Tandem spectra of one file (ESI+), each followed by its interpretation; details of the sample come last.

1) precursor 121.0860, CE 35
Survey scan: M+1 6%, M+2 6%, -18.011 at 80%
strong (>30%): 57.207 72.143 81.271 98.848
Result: Best ion formula, uncertain: C5H13O3+. This scan alone may not settle the call. Much of the strong signal is not assigned to this ion. tR 875 s.

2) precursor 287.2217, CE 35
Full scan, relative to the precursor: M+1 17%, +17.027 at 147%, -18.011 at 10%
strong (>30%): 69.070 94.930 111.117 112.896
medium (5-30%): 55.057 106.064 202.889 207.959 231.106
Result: Composition C16H31O4+; not identified further. This scan alone may not settle the call. Much of the strong signal is not assigned to this ion. tR 870 s.

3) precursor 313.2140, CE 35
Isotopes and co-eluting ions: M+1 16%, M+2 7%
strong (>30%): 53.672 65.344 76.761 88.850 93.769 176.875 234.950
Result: Composition C16H34KO3+; not identified further. Another ion of the same compound would help confirm this. Much of the strong signal is not assigned to this ion. tR 875 s.

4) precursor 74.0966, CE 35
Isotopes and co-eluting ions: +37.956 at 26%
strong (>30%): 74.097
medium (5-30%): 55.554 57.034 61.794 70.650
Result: Best ion formula, uncertain: C4H12N+. This scan alone may not settle the call. tR 872 s.

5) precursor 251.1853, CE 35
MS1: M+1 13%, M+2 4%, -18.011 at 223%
strong (>30%): 59.049 [C3H7O+]
medium (5-30%): 57.034 [C3H5O+] 94.915 94.930 112.896 117.091 [C6H13O2+] 125.099 126.160 134.836 156.839 176.876
weak (<5%): 64.921 120.137
Result: C12H27O5+; most likely C12H26O5 as [M+H]+. No structure assigned. This scan alone may not settle the call. tR 872 s.
Ranked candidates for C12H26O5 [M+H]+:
0.48 Tetrapropylene glycol, CC(O)COC(C)COC(C)COC(C)CO
0.06 CC(O)COCC(C)OC(C)COCC(C)O
0.05 1-[2-[2-(2-hydroxypropoxy)propoxy]propoxy]propan-2-ol, CC(O)COCC(C)OCC(C)OCC(C)O
0.03 3-[3-[3-(3-hydroxypropoxy)propoxy]propoxy]propan-1-ol, OCCCOCCCOCCCOCCCO
0.38 not listed

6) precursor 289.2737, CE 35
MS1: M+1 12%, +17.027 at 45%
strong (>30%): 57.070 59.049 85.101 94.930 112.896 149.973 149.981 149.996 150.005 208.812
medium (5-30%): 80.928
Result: Best ion formula, uncertain: C17H37O3+. This scan alone may not settle the call. Much of the strong signal is not assigned to this ion. tR 871 s.

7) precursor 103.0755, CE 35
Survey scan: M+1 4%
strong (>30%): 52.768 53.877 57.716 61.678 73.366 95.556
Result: Composition C5H11O2+; not identified further. This scan alone may not settle the call. Much of the strong signal is not assigned to this ion. tR 875 s.

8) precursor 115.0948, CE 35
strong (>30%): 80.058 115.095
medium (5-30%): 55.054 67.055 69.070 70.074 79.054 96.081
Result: Composition C6H12NO+; not identified further. The selected precursor is its M+1 isotope peak. The spectrum may be mixed. tR 872 s.

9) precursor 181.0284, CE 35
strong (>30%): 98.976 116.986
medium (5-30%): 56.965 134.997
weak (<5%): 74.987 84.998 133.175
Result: Likely inorganic or metal-containing ion. tR 870 s.

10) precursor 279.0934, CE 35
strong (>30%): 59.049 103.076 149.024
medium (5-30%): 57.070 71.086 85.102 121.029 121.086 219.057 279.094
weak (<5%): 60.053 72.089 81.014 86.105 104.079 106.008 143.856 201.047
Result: Best ion formula, uncertain: C18H16OP+. Much of the strong signal is not assigned to this ion. The spectrum may be mixed. tR 875 s.

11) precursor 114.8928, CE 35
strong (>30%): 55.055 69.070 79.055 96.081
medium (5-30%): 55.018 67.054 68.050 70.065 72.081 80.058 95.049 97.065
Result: Unknown. The spectrum may be mixed. tR 870 s.

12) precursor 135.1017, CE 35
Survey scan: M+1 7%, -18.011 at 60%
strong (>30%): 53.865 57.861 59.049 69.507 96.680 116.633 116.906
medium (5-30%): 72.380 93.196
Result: Composition C6H15O3+; not identified further. This scan alone may not settle the call. Much of the strong signal is not assigned to this ion. tR 873 s.

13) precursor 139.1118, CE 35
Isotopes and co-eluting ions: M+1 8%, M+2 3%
strong (>30%): 69.034 [C4H5O+ loss of C5H10] 139.112 [C9H15O+ precursor]
medium (5-30%): 59.054 66.898 79.054 [C6H7+ loss of C3H8O] 82.011 95.061 97.065 [C6H9O+ loss of C3H6]
Result: C9H15O+; most likely C9H14O as [M+H]+. No structure assigned. tR 875 s.
Ranked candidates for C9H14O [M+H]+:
0.15 Isophorone, CC1=CC(=O)CC(C)(C)C1
0.11 nona-2,8-dien-4-one, C=CCCCC(=O)C=CC
0.03 6-methylocta-2,5-dien-4-one, CC=CC(=O)C=C(C)CC
0.71 not listed

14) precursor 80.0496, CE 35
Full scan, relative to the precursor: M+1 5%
strong (>30%): 80.050 [C5H6N+ precursor]
medium (5-30%): 53.039 [C4H5+ loss of HCN]
weak (<5%): 56.361 62.768 63.511 77.907
Result: Composition C5H6N+; not identified further. This scan alone may not settle the call. tR 872 s.

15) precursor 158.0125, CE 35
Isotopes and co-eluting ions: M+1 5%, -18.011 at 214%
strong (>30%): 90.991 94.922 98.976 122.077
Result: Likely inorganic or metal-containing ion. This scan alone may not settle the call. tR 870 s.

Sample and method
Source: Vibrio cholerae
MS platform: Thermo Fusion Orbitrap
Strain: N16961 background
Method: hilic pos
Material: bacterial cells
Sample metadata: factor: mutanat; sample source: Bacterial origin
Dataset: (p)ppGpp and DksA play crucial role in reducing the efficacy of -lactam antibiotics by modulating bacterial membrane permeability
